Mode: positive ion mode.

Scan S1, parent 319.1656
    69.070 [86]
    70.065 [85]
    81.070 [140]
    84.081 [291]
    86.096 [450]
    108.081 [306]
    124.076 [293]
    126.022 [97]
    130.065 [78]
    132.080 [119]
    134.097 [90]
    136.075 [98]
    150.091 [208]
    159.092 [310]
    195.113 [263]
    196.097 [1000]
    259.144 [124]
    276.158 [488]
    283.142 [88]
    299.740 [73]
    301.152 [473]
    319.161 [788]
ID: Losses from the precursor: C2H4O2 to 259.144. Low-mass fragments fit 159.092 C10H11N2+, 134.097 C9H12N+, 132.080 C9H10N+, 130.065 C9H8N+, 124.076 C7H10NO+, 108.081 C7H10N+, 86.096 C5H12N+, 84.081 C5H10N+, 81.070 C6H9+, 70.065 C4H8N+, 69.070 C5H9+. Often a marker: 159.092 (tryptophan immonium), 86.096 (leucine or isoleucine immonium), 84.081 (lysine or pipecolate immonium); isomers are possible. Observed at 3.0 min.

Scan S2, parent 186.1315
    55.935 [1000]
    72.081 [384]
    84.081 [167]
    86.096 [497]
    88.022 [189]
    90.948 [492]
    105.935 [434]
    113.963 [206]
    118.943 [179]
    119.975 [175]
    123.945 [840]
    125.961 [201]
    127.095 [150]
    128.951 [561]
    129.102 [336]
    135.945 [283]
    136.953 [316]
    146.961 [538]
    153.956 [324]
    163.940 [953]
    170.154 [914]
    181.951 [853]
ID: Low-mass fragments fit 86.096 C5H12N+, 84.081 C5H10N+, 72.081 C4H10N+. Often a marker: 86.096 (leucine or isoleucine immonium), 84.081 (lysine or pipecolate immonium); isomers are possible. Observed at 1.5 min.

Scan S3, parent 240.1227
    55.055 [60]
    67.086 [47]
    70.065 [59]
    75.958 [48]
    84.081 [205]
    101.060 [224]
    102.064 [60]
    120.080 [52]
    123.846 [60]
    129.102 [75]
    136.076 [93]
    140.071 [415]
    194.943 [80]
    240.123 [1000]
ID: Ion formula probably C12H18NO4+. Estimated probability 0.55. Observed at 1.0 min.
Annotated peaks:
  240.123 = C12H18NO4+ (precursor)
  140.071 = C7H10NO2+ (C5H8O2 lost)
  136.076 = C8H10NO+ (C4H8O3 lost)
  120.080 = C8H10N+ (C4H8O4 lost)
  101.060 = C5H9O2+ (C7H9NO2 lost)
  84.081 = C5H10N+ (C7H8O4 lost)
  70.065 = C4H8N+ (C8H10O4 lost)
  55.055 = C4H7+ (C8H11NO4 lost)

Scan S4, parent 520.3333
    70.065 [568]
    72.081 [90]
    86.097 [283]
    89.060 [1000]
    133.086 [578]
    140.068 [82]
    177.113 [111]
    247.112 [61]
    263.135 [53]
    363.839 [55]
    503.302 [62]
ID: Ion formula probably C22H50NO12+. Estimated probability 0.81. Observed at 2.9 min.
Annotated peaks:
  247.112 = C18H15O+
  177.113 = C8H17O4+
  133.086 = C6H13O3+
  89.060 = C4H9O2+

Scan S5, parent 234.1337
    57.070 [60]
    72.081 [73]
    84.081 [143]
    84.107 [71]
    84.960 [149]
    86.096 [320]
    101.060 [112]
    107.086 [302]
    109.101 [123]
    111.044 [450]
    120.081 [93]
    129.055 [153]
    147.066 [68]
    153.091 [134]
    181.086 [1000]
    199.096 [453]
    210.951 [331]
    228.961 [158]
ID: Ion formula probably C10H20NO5+. Estimated probability 0.74. Observed at 2.8 min.
Annotated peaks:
  199.096 = C10H15O4+ (H2O + NH3 lost)
  181.086 = C10H13O3+ (2 H2O + NH3 lost)
  153.091 = C9H13O2+ (CH7NO3 lost)
  147.066 = C6H11O4+ (C4H9NO lost)
  129.055 = C6H9O3+ (C4H11NO2 lost)
  120.081 = C8H10N+ (C2H10O5 lost)
  111.044 = C6H7O2+ (C4H13NO3 lost)
  109.101 = C8H13+ (C2H7NO5 lost)
  107.086 = C8H11+ (C2H9NO5 lost)
  101.060 = C5H9O2+ (C5H11NO3 lost)
  86.096 = C5H12N+ (C5H8O5 lost)
  84.081 = C5H10N+ (C5H10O5 lost)
  72.081 = C4H10N+ (C6H10O5 lost)
  57.070 = C4H9+ (C6H11NO5 lost)

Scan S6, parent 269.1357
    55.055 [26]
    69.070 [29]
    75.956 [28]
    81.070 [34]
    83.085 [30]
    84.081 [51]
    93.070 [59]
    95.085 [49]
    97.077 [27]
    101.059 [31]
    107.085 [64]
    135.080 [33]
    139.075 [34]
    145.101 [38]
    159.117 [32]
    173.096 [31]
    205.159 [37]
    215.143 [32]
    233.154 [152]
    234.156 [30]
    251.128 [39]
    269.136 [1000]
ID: Low-mass fragments fit 159.117 C12H15+, 145.101 C11H13+, 107.085 C8H11+, 95.085 C7H11+, 93.070 C7H9+, 84.081 C5H10N+, 83.085 C6H11+, 81.070 C6H9+, 69.070 C5H9+, 55.055 C4H7+. Often a marker: 84.081 (lysine or pipecolate immonium); isomers are possible. Observed at 3.4 min.

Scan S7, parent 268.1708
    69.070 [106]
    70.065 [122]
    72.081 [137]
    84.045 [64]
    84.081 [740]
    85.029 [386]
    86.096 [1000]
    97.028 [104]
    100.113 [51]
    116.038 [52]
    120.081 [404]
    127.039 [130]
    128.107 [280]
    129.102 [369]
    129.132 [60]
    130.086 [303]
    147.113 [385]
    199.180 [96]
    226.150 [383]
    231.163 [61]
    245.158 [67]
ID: Tentative formulas, best first: C18H22NO+, score 0.16. Low-mass fragments fit 120.081 C8H10N+, 100.113 C6H14N+, 86.096 C5H12N+, 84.081 C5H10N+, 84.045 C4H6NO+, 72.081 C4H10N+, 70.065 C4H8N+, 69.070 C5H9+. Often a marker: 120.081 (phenylalanine immonium), 86.096 (leucine or isoleucine immonium), 84.081 (lysine or pipecolate immonium); isomers are possible. Observed at 2.5 min.

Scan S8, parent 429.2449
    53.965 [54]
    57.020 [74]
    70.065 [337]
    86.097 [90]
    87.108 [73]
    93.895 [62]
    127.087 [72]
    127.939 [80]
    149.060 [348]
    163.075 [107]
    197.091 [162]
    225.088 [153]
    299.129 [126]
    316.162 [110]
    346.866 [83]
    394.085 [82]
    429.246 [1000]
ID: Ion formula probably C18H33N6O6+. This scan alone may not settle the call. Estimated probability 0.71. Observed at 1.0 min.
Annotated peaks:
  429.246 = C18H33N6O6+ (precursor)
  316.162 = C12H22N5O5+ (C6H11NO lost)
  197.091 = C9H13N2O3+
  163.075 = C10H11O2+
  149.060 = C9H9O2+
  127.087 = C6H11N2O+
  86.097 = C5H12N+
  70.065 = C4H8N+

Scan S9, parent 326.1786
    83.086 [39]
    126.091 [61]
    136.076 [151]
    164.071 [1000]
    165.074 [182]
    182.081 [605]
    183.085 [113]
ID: Tentative formulas, best first: C17H28NO3S+, score 0.90. The first would be C17H27NO3S as [M+H]+. Assuming C17H28NO3S+: peaks explained: 182.081 C9H12NO3+, 164.071 C9H10NO2+, 136.076 C8H10NO+, 126.091 C7H12NO+. Observed at 3.1 min.

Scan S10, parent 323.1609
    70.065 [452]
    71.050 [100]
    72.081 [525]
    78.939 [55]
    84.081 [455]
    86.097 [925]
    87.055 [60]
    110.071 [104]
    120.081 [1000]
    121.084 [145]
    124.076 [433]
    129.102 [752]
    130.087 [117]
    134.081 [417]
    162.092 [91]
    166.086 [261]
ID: Tentative formulas, best first: C16H23N2O5+, score 0.33. Losses from the precursor: C8H13NO5 to 120.081. Low-mass fragments fit 134.081 C5H12NO3+, 130.087 C6H12NO2+, 124.076 C7H10NO+, 120.081 C8H10N+, 87.055 C3H7N2O+, 86.097 C5H12N+, 84.081 C5H10N+, 72.081 C4H10N+, 71.050 C4H7O+, 70.065 C4H8N+. Often a marker: 120.081 (phenylalanine immonium), 86.097 (leucine or isoleucine immonium), 84.081 (lysine or pipecolate immonium); isomers are possible. Observed at 2.5 min.

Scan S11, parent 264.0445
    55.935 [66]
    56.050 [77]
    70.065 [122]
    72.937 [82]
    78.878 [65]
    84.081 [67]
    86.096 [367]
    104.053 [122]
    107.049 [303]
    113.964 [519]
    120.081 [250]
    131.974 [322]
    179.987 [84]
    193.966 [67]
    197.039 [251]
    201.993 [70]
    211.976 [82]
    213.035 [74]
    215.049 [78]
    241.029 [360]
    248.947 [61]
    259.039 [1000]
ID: Low-mass fragments fit 107.049 C7H7O+, 56.050 C3H6N+. Observed at 1.4 min.

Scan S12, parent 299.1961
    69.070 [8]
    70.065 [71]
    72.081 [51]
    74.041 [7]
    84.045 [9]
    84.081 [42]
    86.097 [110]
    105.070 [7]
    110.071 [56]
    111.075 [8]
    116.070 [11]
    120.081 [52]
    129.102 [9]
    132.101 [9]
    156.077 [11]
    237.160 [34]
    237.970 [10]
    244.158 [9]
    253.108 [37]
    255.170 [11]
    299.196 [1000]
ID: Ion formula probably C15H27N2O4+. Estimated probability 0.68. Observed at 2.4 min.
Annotated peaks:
  299.196 = C15H27N2O4+ (precursor)
  255.170 = C13H23N2O3+ (C2H4O lost)
  237.160 = C13H21N2O2+ (C2H6O2 lost)
  132.101 = C6H14NO2+ (C9H13NO2 lost)
  129.102 = C6H13N2O+ (C9H14O3 lost)
  120.081 = C8H10N+ (C7H17NO4 lost)
  116.070 = C5H10NO2+ (C10H17NO2 lost)
  105.070 = C8H9+ (C7H18N2O4 lost)
  86.097 = C5H12N+
  84.081 = C5H10N+
  84.045 = C4H6NO+
  72.081 = C4H10N+
  70.065 = C4H8N+
  69.070 = C5H9+

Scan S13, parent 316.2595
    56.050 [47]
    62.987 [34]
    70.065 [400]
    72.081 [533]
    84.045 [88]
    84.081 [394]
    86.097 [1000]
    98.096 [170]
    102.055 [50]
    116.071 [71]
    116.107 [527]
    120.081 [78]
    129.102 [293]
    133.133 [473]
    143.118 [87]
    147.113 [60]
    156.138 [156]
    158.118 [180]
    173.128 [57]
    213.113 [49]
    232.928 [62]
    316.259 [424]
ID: Likely formula C16H33N3O3 ([M+H]+, ion C16H34N3O3+). This scan alone may not settle the call. Estimated probability 0.77. Observed at 2.3 min.
Annotated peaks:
  316.259 = C16H34N3O3+ (precursor)
  173.128 = C8H17N2O2+ (C8H17NO lost)
  158.118 = C8H16NO2+ (C8H18N2O lost)
  156.138 = C9H18NO+ (C7H16N2O2 lost)
  147.113 = C6H15N2O2+ (C10H19NO lost)
  143.118 = C7H15N2O+ (C9H19NO2 lost)
  133.133 = C6H17N2O+ (C10H17NO2 lost)
  129.102 = C6H13N2O+ (C10H21NO2 lost)
  120.081 = C8H10N+ (C8H24N2O3 lost)
  116.107 = C6H14NO+
  116.071 = C5H10NO2+
  102.055 = C4H8NO2+
  98.096 = C6H12N+
  86.097 = C5H12N+
  84.081 = C5H10N+
  84.045 = C4H6NO+
  72.081 = C4H10N+
  70.065 = C4H8N+
  56.050 = C3H6N+

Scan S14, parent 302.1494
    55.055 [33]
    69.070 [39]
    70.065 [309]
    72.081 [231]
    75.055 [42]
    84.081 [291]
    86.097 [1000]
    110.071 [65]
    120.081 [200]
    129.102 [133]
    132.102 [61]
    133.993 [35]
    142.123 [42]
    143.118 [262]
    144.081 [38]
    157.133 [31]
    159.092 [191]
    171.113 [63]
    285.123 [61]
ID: Tentatively trp-pro, NC(Cc1c[nH]c2ccccc12)C(=O)N1CCCC1C(=O)O or a related isomer (C16H19N3O3, [M+H]+). This scan alone may not settle the call. Estimated probability 0.69. Observed at 2.5 min.
Annotated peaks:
  285.123 = C16H17N2O3+ (NH3 lost)
  171.113 = C8H15N2O2+ (C8H5NO lost)
  159.092 = C10H11N2+ (C6H9NO3 lost)
  143.118 = C7H15N2O+ (C9H5NO2 lost)
  142.123 = C8H16NO+ (C8H4N2O2 lost)
  132.102 = C6H14NO2+ (C10H6N2O lost)
  129.102 = C6H13N2O+ (C10H7NO2 lost)
  120.081 = C8H10N+ (C8H10N2O3 lost)
  110.071 = C5H8N3+ (C11H12O3 lost)
  86.097 = C5H12N+
  84.081 = C5H10N+
  75.055 = C2H7N2O+
  72.081 = C4H10N+
  70.065 = C4H8N+
Candidates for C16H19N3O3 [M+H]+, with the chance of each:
  69% trp-pro, NC(Cc1c[nH]c2ccccc12)C(=O)N1CCCC1C(=O)O
  31% something else

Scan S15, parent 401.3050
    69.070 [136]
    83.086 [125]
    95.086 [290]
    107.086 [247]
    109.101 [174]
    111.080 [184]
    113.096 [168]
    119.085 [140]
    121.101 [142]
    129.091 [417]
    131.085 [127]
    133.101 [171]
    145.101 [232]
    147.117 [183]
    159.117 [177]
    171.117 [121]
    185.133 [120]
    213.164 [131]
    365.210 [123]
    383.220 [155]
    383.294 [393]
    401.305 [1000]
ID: Losses from the precursor: H2O to 383.294. Low-mass fragments fit 171.117 C13H15+, 159.117 C12H15+, 147.117 C11H15+, 145.101 C11H13+, 133.101 C10H13+, 131.085 C10H11+, 121.101 C9H13+, 119.085 C9H11+, 113.096 C7H13O+, 109.101 C8H13+, 107.086 C8H11+, 95.086 C7H11+, 83.086 C6H11+, 69.070 C5H9+. Observed at 3.5 min.

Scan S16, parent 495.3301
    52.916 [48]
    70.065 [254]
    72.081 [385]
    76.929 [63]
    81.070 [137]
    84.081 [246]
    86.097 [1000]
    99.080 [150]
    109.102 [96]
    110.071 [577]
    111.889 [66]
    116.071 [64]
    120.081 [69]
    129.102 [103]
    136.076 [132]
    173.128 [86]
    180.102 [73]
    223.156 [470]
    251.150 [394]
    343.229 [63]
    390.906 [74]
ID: Likely formula C24H42N6O5 ([M+H]+, ion C24H43N6O5+). This scan alone may not settle the call. Estimated probability 0.76. Observed at 2.9 min.
Annotated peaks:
  251.150 = C12H19N4O2+
  223.156 = C11H19N4O+
  180.102 = C10H14NO2+
  173.128 = C8H17N2O2+
  136.076 = C8H10NO+
  129.102 = C6H13N2O+
  120.081 = C8H10N+
  116.071 = C5H10NO2+
  110.071 = C5H8N3+
  109.102 = C8H13+
  99.080 = C6H11O+
  86.097 = C5H12N+
  84.081 = C5H10N+
  81.070 = C6H9+
  72.081 = C4H10N+
  70.065 = C4H8N+

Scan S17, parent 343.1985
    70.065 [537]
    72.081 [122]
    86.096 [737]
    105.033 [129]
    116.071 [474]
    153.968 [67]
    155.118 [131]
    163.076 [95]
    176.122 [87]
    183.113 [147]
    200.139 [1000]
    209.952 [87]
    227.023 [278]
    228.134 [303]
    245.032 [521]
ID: Tentatively Asn-Leu-Pro, CC(C)CC(NC(=O)C(N)CC(N)=O)C(=O)N1CCCC1C(=O)O or a related isomer (C15H26N4O5, [M+H]+). Estimated probability 0.52. Observed at 1.3 min.
Annotated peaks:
  228.134 = C10H18N3O3+ (C5H9NO2 lost)
  200.139 = C9H18N3O2+ (C6H9NO3 lost)
  183.113 = C9H15N2O2+ (C6H12N2O3 lost)
  163.076 = C10H11O2+ (C5H16N4O3 lost)
  155.118 = C8H15N2O+ (C7H12N2O4 lost)
  116.071 = C5H10NO2+
  105.033 = C7H5O+
  86.096 = C5H12N+
  72.081 = C4H10N+
  70.065 = C4H8N+
Candidates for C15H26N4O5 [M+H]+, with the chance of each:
  27% Asn-Ile-Pro, CCC(C)C(NC(=O)C(N)CC(N)=O)C(=O)N1CCCC1C(=O)O
  9% Asn-Leu-Pro, CC(C)CC(NC(=O)C(N)CC(N)=O)C(=O)N1CCCC1C(=O)O
  64% something else

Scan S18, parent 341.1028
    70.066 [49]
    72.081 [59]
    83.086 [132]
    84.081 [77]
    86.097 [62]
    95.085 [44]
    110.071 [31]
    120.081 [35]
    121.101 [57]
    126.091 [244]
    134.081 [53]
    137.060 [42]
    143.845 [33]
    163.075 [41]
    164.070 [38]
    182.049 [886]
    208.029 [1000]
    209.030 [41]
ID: Low-mass fragments fit 134.081 C5H12NO3+, 121.101 C9H13+, 86.097 C5H12N+, 84.081 C5H10N+, 83.086 C6H11+, 72.081 C4H10N+. Observed at 3.1 min.

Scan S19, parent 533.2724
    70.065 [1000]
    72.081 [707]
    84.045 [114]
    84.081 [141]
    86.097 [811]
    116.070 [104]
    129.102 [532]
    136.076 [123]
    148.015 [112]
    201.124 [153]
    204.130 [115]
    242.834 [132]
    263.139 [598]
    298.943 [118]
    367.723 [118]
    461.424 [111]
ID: Low-mass fragments fit 136.076 C8H10NO+, 116.070 C5H10NO2+, 86.097 C5H12N+, 84.081 C5H10N+, 84.045 C4H6NO+, 72.081 C4H10N+, 70.065 C4H8N+. Often a marker: 86.097 (leucine or isoleucine immonium), 70.065 (proline immonium); isomers are possible. Observed at 2.9 min.

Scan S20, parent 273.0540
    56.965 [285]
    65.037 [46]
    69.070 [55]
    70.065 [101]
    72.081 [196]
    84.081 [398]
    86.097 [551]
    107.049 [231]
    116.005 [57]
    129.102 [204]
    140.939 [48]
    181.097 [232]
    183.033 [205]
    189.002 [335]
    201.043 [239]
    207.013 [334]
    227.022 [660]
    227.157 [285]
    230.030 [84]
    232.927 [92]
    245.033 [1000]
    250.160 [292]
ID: Low-mass fragments fit 84.081 C5H10N+, 72.081 C4H10N+, 70.065 C4H8N+, 69.070 C5H9+. Often a marker: 84.081 (lysine or pipecolate immonium); isomers are possible. Observed at 1.3 min.

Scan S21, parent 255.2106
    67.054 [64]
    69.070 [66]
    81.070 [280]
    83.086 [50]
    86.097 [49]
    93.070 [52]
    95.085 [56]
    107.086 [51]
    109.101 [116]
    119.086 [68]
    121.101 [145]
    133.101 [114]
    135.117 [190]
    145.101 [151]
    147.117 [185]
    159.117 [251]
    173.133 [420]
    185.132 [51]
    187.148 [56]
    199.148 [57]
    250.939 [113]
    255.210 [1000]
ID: Losses from the precursor: C4H8 to 199.148, C5H8 to 187.148. Low-mass fragments fit 173.133 C13H17+, 159.117 C12H15+, 147.117 C11H15+, 145.101 C11H13+, 135.117 C10H15+, 133.101 C10H13+, 121.101 C9H13+, 119.086 C9H11+, 109.101 C8H13+, 107.086 C8H11+, 95.085 C7H11+, 93.070 C7H9+, 83.086 C6H11+, 81.070 C6H9+, 69.070 C5H9+, 67.054 C5H7+. Observed at 3.0 min.

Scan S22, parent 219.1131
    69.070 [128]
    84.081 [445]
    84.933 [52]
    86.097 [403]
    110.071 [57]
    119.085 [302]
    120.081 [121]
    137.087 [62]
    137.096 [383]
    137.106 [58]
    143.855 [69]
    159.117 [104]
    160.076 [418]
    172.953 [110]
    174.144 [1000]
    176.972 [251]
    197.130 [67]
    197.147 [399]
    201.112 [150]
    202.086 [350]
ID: Ion formula probably C12H15N2O2+. Observed at 2.4 min.

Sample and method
Species: Rattus norvegicus
MS platform: maXis
Preparation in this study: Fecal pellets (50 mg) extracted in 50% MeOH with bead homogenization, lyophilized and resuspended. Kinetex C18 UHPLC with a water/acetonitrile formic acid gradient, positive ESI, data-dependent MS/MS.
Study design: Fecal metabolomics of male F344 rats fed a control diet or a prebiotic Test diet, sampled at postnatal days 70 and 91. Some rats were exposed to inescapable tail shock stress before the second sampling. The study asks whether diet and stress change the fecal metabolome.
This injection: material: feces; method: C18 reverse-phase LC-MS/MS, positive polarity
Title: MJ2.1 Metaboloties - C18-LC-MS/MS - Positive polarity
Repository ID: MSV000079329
